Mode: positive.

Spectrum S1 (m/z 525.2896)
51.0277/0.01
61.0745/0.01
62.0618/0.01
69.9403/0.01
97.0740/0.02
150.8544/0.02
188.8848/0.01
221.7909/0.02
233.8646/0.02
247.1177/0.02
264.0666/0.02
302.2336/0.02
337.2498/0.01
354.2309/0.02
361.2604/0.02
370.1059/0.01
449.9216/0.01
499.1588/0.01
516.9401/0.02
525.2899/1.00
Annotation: Tentative composition C22H46NaO12+. This ion alone may not settle the call. CE 20.

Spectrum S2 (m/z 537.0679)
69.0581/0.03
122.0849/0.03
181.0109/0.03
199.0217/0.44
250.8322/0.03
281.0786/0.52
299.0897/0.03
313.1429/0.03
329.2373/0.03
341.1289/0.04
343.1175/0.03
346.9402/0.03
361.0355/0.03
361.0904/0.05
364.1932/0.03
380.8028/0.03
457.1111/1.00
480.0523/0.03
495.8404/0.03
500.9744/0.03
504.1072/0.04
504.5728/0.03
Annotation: Tentative formulas, best first: C21H22NaO13S+ (61% of fragment height). Precursor loses SO3 to 457.1111. CE 20.

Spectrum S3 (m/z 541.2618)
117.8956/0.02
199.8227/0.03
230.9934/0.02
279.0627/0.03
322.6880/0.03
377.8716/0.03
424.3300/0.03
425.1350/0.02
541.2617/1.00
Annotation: Tentative composition C22H46KO12+. This ion alone may not settle the call. CE 20.

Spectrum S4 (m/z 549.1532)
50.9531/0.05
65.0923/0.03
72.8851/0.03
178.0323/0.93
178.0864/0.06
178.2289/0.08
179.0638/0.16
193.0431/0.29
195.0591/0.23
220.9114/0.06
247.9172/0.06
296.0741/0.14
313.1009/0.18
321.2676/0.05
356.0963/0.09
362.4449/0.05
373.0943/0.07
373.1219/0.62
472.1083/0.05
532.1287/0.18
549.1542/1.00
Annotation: Tentative formulas, best first: C25H29N2O10S+ (72% of fragment height). Precursor loses C6H8O6 to 373.1219. CE 20.

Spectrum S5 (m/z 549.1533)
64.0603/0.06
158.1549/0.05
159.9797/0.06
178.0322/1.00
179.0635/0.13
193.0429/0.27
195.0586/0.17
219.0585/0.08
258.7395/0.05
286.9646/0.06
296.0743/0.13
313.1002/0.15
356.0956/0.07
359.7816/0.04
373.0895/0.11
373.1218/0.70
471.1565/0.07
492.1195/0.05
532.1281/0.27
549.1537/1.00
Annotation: Tentative formulas, best first: C25H29N2O10S+ (84% of fragment height). Precursor loses NH3 to 532.1281, C6H8O6 to 373.1218. CE 20.

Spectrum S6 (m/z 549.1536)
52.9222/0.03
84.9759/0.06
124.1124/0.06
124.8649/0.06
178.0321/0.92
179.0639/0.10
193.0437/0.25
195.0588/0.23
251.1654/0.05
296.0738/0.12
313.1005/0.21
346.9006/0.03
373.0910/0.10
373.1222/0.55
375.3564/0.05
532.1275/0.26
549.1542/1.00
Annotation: Tentative formulas, best first: C25H29N2O10S+ (79% of fragment height). Precursor loses NH3 to 532.1275, C6H8O6 to 373.1222. By mass alone: 124.1124 C8H14N+. CE 20.

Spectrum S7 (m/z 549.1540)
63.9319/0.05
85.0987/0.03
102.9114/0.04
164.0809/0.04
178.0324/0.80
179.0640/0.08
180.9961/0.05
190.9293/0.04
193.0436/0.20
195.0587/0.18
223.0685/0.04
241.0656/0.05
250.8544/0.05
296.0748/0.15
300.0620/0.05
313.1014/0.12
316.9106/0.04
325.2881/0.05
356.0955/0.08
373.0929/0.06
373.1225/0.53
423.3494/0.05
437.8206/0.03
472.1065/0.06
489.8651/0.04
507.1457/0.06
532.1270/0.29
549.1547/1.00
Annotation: Tentative formulas, best first: C25H29N2O10S+ (80% of fragment height). Top candidate: [M+NH4]+ of C25H25NO10S. If C25H29N2O10S+: assigned ions: 532.1270 C25H26NO10S+, 373.1225 C19H21N2O4S+, 193.0436 C9H9N2OS+, 178.0324 C9H8NOS+. Precursor loses NH3 to 532.1270, C6H8O6 to 373.1225. CE 20.

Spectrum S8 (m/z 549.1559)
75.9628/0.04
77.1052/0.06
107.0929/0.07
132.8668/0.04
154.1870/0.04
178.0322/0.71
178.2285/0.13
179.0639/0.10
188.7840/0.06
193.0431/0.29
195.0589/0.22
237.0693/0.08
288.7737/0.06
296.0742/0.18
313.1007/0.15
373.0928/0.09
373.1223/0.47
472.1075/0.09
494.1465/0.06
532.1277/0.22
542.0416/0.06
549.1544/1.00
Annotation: No annotation. CE 20.

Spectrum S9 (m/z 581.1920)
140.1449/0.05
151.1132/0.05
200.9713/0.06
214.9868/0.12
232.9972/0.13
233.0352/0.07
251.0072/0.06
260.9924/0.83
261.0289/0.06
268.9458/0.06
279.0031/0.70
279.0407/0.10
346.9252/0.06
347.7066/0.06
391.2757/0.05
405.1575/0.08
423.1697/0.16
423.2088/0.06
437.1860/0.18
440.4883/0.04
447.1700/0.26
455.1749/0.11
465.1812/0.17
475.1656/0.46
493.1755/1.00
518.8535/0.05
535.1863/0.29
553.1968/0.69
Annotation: Tentative formulas, best first: C25H33N4O10S+ (97% of fragment height). Precursor loses CO to 553.1968, CH2O2 to 535.1863. CE 20.

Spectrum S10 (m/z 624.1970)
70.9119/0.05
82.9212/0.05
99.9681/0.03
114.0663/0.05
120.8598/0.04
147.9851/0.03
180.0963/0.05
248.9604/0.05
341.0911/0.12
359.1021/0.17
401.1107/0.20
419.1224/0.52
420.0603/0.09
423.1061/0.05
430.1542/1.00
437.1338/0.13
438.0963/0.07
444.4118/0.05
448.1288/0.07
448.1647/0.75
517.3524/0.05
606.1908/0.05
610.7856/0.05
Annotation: Precursor loses C6H8O6 to 448.1647. By mass alone: 114.0663 C4H8N3O+. CE 20.

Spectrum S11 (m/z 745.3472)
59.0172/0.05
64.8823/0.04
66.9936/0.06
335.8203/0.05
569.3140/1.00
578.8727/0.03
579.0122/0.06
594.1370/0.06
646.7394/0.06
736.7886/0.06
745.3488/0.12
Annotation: Tentative formulas, best first: C36H57O14S+ (33% of fragment height). Precursor loses C6H8O6 to 569.3140. CE 20.

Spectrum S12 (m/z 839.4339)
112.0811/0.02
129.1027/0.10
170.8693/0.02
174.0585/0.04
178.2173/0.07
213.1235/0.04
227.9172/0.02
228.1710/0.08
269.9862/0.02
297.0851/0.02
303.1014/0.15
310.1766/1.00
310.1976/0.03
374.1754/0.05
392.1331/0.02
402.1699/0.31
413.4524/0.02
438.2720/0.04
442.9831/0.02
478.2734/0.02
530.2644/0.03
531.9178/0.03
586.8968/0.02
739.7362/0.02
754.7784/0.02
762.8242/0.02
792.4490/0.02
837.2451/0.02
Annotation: Tentative composition C38H63N8O11S+. A better scan would help confirm this. CE 20.

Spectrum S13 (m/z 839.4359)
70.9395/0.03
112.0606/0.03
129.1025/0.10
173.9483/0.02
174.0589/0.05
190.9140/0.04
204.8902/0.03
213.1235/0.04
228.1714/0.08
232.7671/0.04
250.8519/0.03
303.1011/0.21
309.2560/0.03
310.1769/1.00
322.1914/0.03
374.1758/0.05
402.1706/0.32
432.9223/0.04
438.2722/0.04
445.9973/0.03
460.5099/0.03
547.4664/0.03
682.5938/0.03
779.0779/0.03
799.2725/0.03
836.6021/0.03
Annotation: Tentative composition C38H63N8O11S+. A better scan would help confirm this. CE 20.

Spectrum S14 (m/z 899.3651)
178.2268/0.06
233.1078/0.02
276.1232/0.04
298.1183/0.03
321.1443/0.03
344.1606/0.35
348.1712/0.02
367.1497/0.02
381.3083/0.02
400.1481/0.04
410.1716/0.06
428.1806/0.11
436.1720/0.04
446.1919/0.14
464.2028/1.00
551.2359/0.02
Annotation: Tentative composition C42H55N6O16+. A better scan would help confirm this. CE 20.

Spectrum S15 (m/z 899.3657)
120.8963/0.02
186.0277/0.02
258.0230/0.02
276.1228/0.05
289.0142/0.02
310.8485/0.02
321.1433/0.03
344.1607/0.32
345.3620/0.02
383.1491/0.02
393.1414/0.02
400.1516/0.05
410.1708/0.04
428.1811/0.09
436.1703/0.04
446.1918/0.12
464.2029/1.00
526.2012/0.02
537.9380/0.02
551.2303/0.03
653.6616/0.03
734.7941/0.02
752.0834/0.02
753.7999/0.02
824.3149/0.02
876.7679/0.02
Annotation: Tentative composition C42H55N6O16+. A better scan would help confirm this. CE 20.

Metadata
Species named by the depositors: Homo sapiens
Study: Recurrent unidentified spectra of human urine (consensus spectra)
